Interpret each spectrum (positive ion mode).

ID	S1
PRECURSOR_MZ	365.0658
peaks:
- 203.049;4
- 205.065;9 [C15H9O+]
- 231.044;4
- 233.060;44 [C16H9O2+]
- 261.055;68 [C17H9O3+]
- 262.059;5
- 263.071;14 [C17H11O3+]
- 279.066;5 [C17H11O4+ loss of C3H2O3]
- 289.050;58
- 290.054;5
- 291.065;17 [C18H11O4+ loss of C2H2O3]
- 293.045;4
- 307.060;62 [C18H11O5+ loss of C2H2O2]
- 308.063;4
- 317.044;26
- 319.060;19 [C19H11O5+ loss of CH2O2]
- 321.077;10 [C19H13O5+ loss of CO2]
- 335.055;100 [C19H11O6+ loss of CH2O]
- 336.058;8
- 347.055;88 [C20H11O6+ loss of H2O]
- 348.059;5
- 365.065;34 [C20H13O7+ (precursor)]
//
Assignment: [M+H]+ of C20H12O7; a weak lead is Taiwanin E, O=C1OCc2c1c(-c1ccc3c(c1)OCO3)c1cc3c(cc1c2O)OCO3 or something close to it. Class: Arylnaphthalene lignans. Estimated probability 0.50. CE 27.5.

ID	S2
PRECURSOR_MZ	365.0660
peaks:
- 177.070;4
- 205.065;9 [C15H9O+]
- 231.045;4
- 233.060;48 [C16H9O2+]
- 234.064;3
- 261.055;64 [C17H9O3+]
- 262.059;5
- 263.071;15 [C17H11O3+]
- 267.121;3
- 279.066;7 [C17H11O4+ loss of C3H2O3]
- 289.050;55
- 290.054;4
- 291.065;15 [C18H11O4+ loss of C2H2O3]
- 293.044;4
- 303.065;3
- 307.060;60 [C18H11O5+ loss of C2H2O2]
- 308.062;5
- 317.044;20
- 319.060;21 [C19H11O5+ loss of CH2O2]
- 321.076;12 [C19H13O5+ loss of CO2]
- 321.113;4
- 335.055;100 [C19H11O6+ loss of CH2O]
- 336.058;7
- 347.055;88 [C20H11O6+ loss of H2O]
- 347.184;4
- 348.059;8
- 365.065;43 [C20H13O7+ (precursor)]
//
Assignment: [M+H]+ of C20H12O7; a weak lead is Taiwanin E, O=C1OCc2c1c(-c1ccc3c(c1)OCO3)c1cc3c(cc1c2O)OCO3 or something close to it. Class: Arylnaphthalene lignans. Estimated probability 0.50. CE 27.5.

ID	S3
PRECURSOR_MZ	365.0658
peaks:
- 205.065;13 [C15H9O+]
- 233.060;49 [C16H9O2+]
- 246.068;6
- 247.075;7 [C17H11O2+]
- 261.055;67 [C17H9O3+]
- 262.059;5
- 263.070;17 [C17H11O3+]
- 275.070;9
- 276.079;4
- 279.066;6 [C17H11O4+ loss of C3H2O3]
- 289.050;59
- 289.084;5
- 290.054;6
- 291.065;20 [C18H11O4+ loss of C2H2O3]
- 291.102;9
- 303.065;13 [C19H11O4+ loss of CH2O3]
- 307.060;57 [C18H11O5+ loss of C2H2O2]
- 317.045;24
- 319.061;23 [C19H11O5+ loss of CH2O2]
- 321.076;13 [C19H13O5+ loss of CO2]
- 321.112;11
- 335.055;100 [C19H11O6+ loss of CH2O]
- 335.090;6
- 336.058;7
- 347.055;92 [C20H11O6+ loss of H2O]
- 347.183;5
- 348.058;8
- 365.065;38 [C20H13O7+ (precursor)]
//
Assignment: [M+H]+ of C20H12O7; a weak lead is Taiwanin E, O=C1OCc2c1c(-c1ccc3c(c1)OCO3)c1cc3c(cc1c2O)OCO3 or something close to it. Class: Arylnaphthalene lignans. Estimated probability 0.50. CE 27.5.

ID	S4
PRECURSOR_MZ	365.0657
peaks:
- 81.071;6
- 119.086;4
- 205.064;10 [C15H9O+]
- 233.060;52 [C16H9O2+]
- 247.076;5 [C17H11O2+]
- 261.055;68 [C17H9O3+]
- 263.071;16 [C17H11O3+]
- 275.070;5 [C18H11O3+ loss of C2H2O4]
- 279.064;6
- 289.050;63
- 290.053;6
- 291.065;15 [C18H11O4+ loss of C2H2O3]
- 291.101;6
- 293.045;5 [C17H9O5+ loss of C3H4O2]
- 303.065;8 [C19H11O4+ loss of CH2O3]
- 307.060;65 [C18H11O5+ loss of C2H2O2]
- 307.095;5
- 317.044;23
- 319.060;26 [C19H11O5+ loss of CH2O2]
- 321.075;10 [C19H13O5+ loss of CO2]
- 321.112;12
- 335.055;100 [C19H11O6+ loss of CH2O]
- 335.089;6
- 336.060;7
- 347.055;79 [C20H11O6+ loss of H2O]
- 347.184;8
- 348.058;8
- 365.064;39 [C20H13O7+ (precursor)]
//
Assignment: [M+H]+ of C20H12O7; a weak lead is Taiwanin E, O=C1OCc2c1c(-c1ccc3c(c1)OCO3)c1cc3c(cc1c2O)OCO3 or something close to it. Class: Arylnaphthalene lignans. Estimated probability 0.50. CE 27.5.

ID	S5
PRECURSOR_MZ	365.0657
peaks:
- 177.070;4 [C14H9+]
- 193.064;1 [C14H9O+]
- 205.065;12 [C15H9O+]
- 221.060;3 [C15H9O2+]
- 231.044;5
- 233.060;24 [C16H9O2+]
- 235.075;3 [C16H11O2+]
- 249.055;2 [C16H9O3+]
- 251.070;2 [C16H11O3+]
- 259.039;2
- 261.055;34 [C17H9O3+]
- 262.059;2
- 263.070;6 [C17H11O3+]
- 277.050;2 [C17H9O4+ loss of C3H4O3]
- 279.065;3 [C17H11O4+ loss of C3H2O3]
- 289.049;29
- 290.053;2
- 291.065;9 [C18H11O4+ loss of C2H2O3]
- 293.081;2 [C18H13O4+ loss of C2O3]
- 307.060;6 [C18H11O5+ loss of C2H2O2]
- 317.044;26
- 318.047;2
- 319.060;7 [C19H11O5+ loss of CH2O2]
- 321.077;4 [C19H13O5+ loss of CO2]
- 335.055;24 [C19H11O6+ loss of CH2O]
- 336.058;2
- 347.055;14 [C20H11O6+ loss of H2O]
- 365.065;100 [C20H13O7+ (precursor)]
//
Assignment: [M+H]+ of C20H12O7; a weak lead is Taiwanin E, O=C1OCc2c1c(-c1ccc3c(c1)OCO3)c1cc3c(cc1c2O)OCO3 or something close to it. Class: Arylnaphthalene lignans. Estimated probability 0.50. CE 27.5.

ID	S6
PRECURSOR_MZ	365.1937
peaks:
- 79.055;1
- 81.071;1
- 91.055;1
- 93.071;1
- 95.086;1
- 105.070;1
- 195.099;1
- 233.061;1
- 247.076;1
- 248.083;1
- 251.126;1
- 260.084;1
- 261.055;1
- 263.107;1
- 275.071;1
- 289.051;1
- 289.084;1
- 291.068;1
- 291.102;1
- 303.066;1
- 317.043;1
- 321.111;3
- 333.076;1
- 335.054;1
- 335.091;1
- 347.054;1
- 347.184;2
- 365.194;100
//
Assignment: Best ion formula, uncertain: C18H30NaO6+. CE 27.5.

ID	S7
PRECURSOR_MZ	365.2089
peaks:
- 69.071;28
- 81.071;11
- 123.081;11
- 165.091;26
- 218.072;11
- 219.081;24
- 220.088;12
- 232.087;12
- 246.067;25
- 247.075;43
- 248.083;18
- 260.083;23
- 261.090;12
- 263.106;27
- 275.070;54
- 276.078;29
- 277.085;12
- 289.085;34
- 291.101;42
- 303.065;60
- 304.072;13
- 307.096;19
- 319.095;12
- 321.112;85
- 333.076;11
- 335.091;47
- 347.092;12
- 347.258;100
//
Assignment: Low-mass fragments fit 123.081 C8H11O+. CE 27.5.

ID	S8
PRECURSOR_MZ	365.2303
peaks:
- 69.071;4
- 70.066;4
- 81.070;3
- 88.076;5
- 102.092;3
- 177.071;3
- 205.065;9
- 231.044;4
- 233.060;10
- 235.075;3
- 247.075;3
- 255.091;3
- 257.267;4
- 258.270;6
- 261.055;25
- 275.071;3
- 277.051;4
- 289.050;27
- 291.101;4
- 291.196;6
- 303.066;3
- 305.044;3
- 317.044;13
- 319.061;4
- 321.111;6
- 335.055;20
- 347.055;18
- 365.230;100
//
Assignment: Low-mass fragments fit 102.092 C5H12NO+, 81.070 C6H9+. CE 27.5.

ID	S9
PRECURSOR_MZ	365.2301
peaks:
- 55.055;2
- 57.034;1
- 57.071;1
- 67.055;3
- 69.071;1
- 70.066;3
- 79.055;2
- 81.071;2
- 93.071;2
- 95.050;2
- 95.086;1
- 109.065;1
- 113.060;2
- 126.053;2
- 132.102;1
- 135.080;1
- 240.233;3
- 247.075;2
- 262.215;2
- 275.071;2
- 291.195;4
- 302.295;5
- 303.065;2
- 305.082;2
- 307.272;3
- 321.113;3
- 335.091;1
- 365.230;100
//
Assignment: Low-mass fragments fit 135.080 C9H11O+, 132.102 C6H14NO2+, 113.060 C6H9O2+, 109.065 C7H9O+, 95.086 C7H11+. CE 27.5.

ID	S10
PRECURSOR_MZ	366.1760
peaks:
- 53.040;4
- 55.019;5 [C3H3O+]
- 57.034;6 [C3H5O+]
- 61.029;6 [C2H5O2+]
- 69.034;34 [C4H5O+]
- 71.050;5 [C4H7O+]
- 73.029;6 [C3H5O2+]
- 81.034;19 [C5H5O+]
- 85.029;100 [C4H5O2+]
- 86.097;18
- 87.008;49 [C3H3O3+]
- 97.029;30 [C5H5O2+]
- 99.044;13 [C5H7O2+]
- 105.019;98 [C3H5O4+]
- 109.029;31 [C6H5O2+]
- 120.081;4
- 127.039;73 [C6H7O3+]
- 133.101;5 [C10H13+]
- 145.050;35 [C6H9O4+]
- 151.112;6 [C10H15O+]
- 159.029;10 [C6H7O5+]
- 169.122;9 [C10H17O2+]
- 173.128;26
- 189.039;4
- 201.124;7
- 213.039;4
- 231.050;29
- 249.061;14 [C9H13O8+]
//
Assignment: [M+NH4]+ of C15H24O9; a weak lead is CCC=CCCOC1OC(COC(=O)CC(=O)O)C(O)C(O)C1O or something close to it. Estimated probability 0.51. CE 27.5.
Chance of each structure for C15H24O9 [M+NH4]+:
  CCC=CCCOC1OC(COC(=O)CC(=O)O)C(O)C(O)C1O (0.43)
  other (0.57)

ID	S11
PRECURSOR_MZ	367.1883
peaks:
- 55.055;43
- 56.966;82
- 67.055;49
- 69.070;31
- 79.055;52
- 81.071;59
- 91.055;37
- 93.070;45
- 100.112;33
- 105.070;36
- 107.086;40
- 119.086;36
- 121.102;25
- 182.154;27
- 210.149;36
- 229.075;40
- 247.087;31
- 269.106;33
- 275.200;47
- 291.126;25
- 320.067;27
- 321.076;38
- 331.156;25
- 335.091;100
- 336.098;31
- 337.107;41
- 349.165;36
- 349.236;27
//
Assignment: Best ion formula, uncertain: C21H28NaO4+. CE 27.5.

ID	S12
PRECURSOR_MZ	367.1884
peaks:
- 56.966;30
- 57.034;11 [C3H5O+]
- 67.055;30 [C5H7+]
- 69.071;15 [C5H9+]
- 79.055;36 [C6H7+]
- 81.071;35 [C6H9+]
- 83.086;15 [C6H11+]
- 91.055;24 [C7H7+]
- 93.070;23 [C7H9+]
- 95.049;10 [C6H7O+]
- 95.086;20 [C7H11+]
- 105.070;21 [C8H9+]
- 107.086;22 [C8H11+]
- 109.101;11 [C8H13+]
- 119.086;16 [C9H11+]
- 121.101;11 [C9H13+]
- 145.101;11 [C11H13+]
- 159.116;11
- 199.063;10
- 219.175;27 [C15H23O+]
- 255.090;100
- 257.189;12
- 273.101;49
- 275.200;27 [C18H27O2+ loss of C3HNaO2]
- 293.211;12
- 331.158;10
- 349.169;64
- 349.237;11
//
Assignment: Best ion formula, uncertain: C21H28NaO4+. Estimated probability 0.68. CE 27.5.
Chance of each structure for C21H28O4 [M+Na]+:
  Formebolone, CC12C=C(C=O)C(=O)C=C1CCC1C2C(O)CC2(C)C1CCC2(C)O (0.25)
  other (0.75)

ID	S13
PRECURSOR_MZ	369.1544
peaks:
- 67.055;12 [C5H7+]
- 79.055;27 [C6H7+]
- 81.070;26 [C6H9+]
- 91.055;18 [C7H7+]
- 93.071;16 [C7H9+]
- 95.049;11 [C6H7O+]
- 97.065;15 [C6H9O+]
- 105.070;100 [C8H9+]
- 107.086;11 [C8H11+]
- 109.065;10 [C7H9O+]
- 121.065;41 [C8H9O+]
- 125.060;13 [C7H9O2+]
- 131.086;13 [C10H11+]
- 133.065;35 [C9H9O+]
- 137.060;67 [C8H9O2+]
- 145.065;12 [C10H9O+]
- 145.101;61 [C11H13+]
- 158.073;19 [C11H10O+•]
- 159.081;16 [C11H11O+]
- 159.117;22 [C12H15+]
- 165.091;10 [C10H13O2+]
- 173.096;100 [C12H13O+]
- 187.112;44 [C13H15O+]
- 197.096;15 [C14H13O+]
- 205.122;19 [C13H17O2+]
- 215.107;76 [C14H15O2+]
- 233.117;40 [C14H17O3+]
- 277.180;50
//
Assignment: Ion C18H25O8+, likely [M+H]+ of C18H24O8; structure open. Estimated probability 0.71. CE 27.5.

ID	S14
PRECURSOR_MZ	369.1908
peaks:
- 57.034;8 [C3H5O+]
- 69.034;17 [C4H5O+]
- 73.029;11 [C3H5O2+]
- 81.071;9 [C6H9+]
- 83.050;9 [C5H7O+]
- 85.029;46 [C4H5O2+]
- 91.055;8 [C7H7+]
- 95.086;7 [C7H11+]
- 97.029;32 [C5H5O2+]
- 105.070;10 [C8H9+]
- 107.086;20 [C8H11+]
- 109.065;8 [C7H9O+]
- 109.102;9 [C8H13+]
- 113.024;13 [C5H5O3+]
- 115.039;11 [C5H7O3+]
- 121.101;35 [C9H13+]
- 133.101;12 [C10H13+]
- 135.080;9 [C9H11O+]
- 137.096;100 [C9H13O+]
- 143.034;16 [C6H7O4+]
- 149.096;11 [C10H13O+]
- 149.132;34 [C11H17+]
- 151.112;68 [C10H15O+]
- 161.045;12 [C6H9O5+]
- 165.127;20 [C11H17O+]
- 191.143;41 [C13H19O+]
- 193.159;10 [C13H21O+]
- 209.154;91 [C13H21O2+]
//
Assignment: Ion C19H29O7+, likely [M+H]+ of C19H28O7; structure open. Estimated probability 0.84. CE 27.5.
Chance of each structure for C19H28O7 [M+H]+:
  CC1=CC(=O)CC(C)(C)C1C=CC(C)OC1OC(CO)C(O)C(=O)C1O (in silico) (0.11)
  other (0.89)

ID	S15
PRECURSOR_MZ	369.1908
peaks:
- 69.034;18 [C4H5O+]
- 69.071;10 [C5H9+]
- 81.071;18 [C6H9+]
- 83.050;14 [C5H7O+]
- 85.029;17 [C4H5O2+]
- 93.071;12 [C7H9+]
- 95.086;24 [C7H11+]
- 97.029;17 [C5H5O2+]
- 105.070;12 [C8H9+]
- 107.086;41 [C8H11+]
- 109.065;10 [C7H9O+]
- 109.101;21 [C8H13+]
- 119.086;10 [C9H11+]
- 121.101;59 [C9H13+]
- 125.096;10 [C8H13O+]
- 133.101;20 [C10H13+]
- 135.081;15 [C9H11O+]
- 137.096;89 [C9H13O+]
- 147.116;9 [C11H15+]
- 149.096;18 [C10H13O+]
- 149.133;29 [C11H17+]
- 151.112;73 [C10H15O+]
- 163.148;14 [C12H19+]
- 173.133;19 [C13H17+]
- 191.143;100 [C13H19O+]
- 209.154;57 [C13H21O2+]
- 307.097;18
- 325.108;16
//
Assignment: Ion C19H29O7+, likely [M+H]+ of C19H28O7; structure open. Estimated probability 0.83. CE 27.5.
Chance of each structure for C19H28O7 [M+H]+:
  CC1=CC(=O)CC(C)(C)C1C=CC(C)OC1OC(CO)C(O)C(=O)C1O (in silico) (0.11)
  other (0.89)

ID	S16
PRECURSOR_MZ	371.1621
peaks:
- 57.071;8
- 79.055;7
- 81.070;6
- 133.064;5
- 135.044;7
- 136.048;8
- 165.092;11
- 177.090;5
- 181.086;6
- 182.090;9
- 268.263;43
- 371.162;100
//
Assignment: Low-mass fragments fit 165.092 C10H13O2+, 81.070 C6H9+. CE 27.5.

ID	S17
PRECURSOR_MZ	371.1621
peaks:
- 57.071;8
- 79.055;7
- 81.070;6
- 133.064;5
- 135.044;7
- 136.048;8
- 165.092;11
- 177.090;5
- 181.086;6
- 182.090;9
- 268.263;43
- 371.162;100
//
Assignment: Low-mass fragments fit 165.092 C10H13O2+, 81.070 C6H9+. CE 27.5.

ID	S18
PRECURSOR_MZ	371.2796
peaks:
- 55.055;49 [C4H7+]
- 67.055;100 [C5H7+]
- 69.071;57 [C5H9+]
- 79.055;43 [C6H7+]
- 81.071;96 [C6H9+]
- 83.086;27 [C6H11+]
- 91.055;14 [C7H7+]
- 93.070;41 [C7H9+]
- 95.086;72 [C7H11+]
- 97.065;12 [C6H9O+]
- 97.102;29 [C7H13+]
- 107.086;39 [C8H11+]
- 109.102;53 [C8H13+]
- 119.086;9 [C9H11+]
- 121.101;19 [C9H13+]
- 123.117;14 [C9H15+]
- 125.096;18 [C8H13O+]
- 133.102;10 [C10H13+]
- 135.117;32 [C10H15+]
- 137.133;11 [C10H17+]
- 149.133;11 [C11H17+]
- 153.127;13 [C10H17O+]
- 189.113;11 [C9H17O4+]
- 243.210;11 [C18H27+]
- 261.222;30 [C18H29O+]
- 279.232;74 [C18H31O2+ loss of C3H8O3]
- 353.269;65 [C21H37O4+ loss of H2O]
- 371.277;11 [C21H39O5+ (precursor)]
//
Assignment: Ion C21H39O5+, likely [M+H]+ of C21H38O5; structure open. Estimated probability 0.70. CE 27.5.

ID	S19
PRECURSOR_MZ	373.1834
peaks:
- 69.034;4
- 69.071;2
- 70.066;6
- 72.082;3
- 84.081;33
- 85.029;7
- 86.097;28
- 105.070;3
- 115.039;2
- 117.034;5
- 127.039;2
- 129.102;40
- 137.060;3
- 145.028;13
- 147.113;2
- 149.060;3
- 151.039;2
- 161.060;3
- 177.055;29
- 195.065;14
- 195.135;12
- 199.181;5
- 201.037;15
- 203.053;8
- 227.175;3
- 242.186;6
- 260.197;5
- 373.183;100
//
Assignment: Low-mass fragments fit 147.113 C6H15N2O2+, 137.060 C8H9O2+, 129.102 C6H13N2O+, 127.039 C6H7O3+, 115.039 C5H7O3+, 105.070 C8H9+, 86.097 C5H12N+. CE 27.5.

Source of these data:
Source given for the study: Rostellularia procumbens
Instrument: Q Exactive
Project: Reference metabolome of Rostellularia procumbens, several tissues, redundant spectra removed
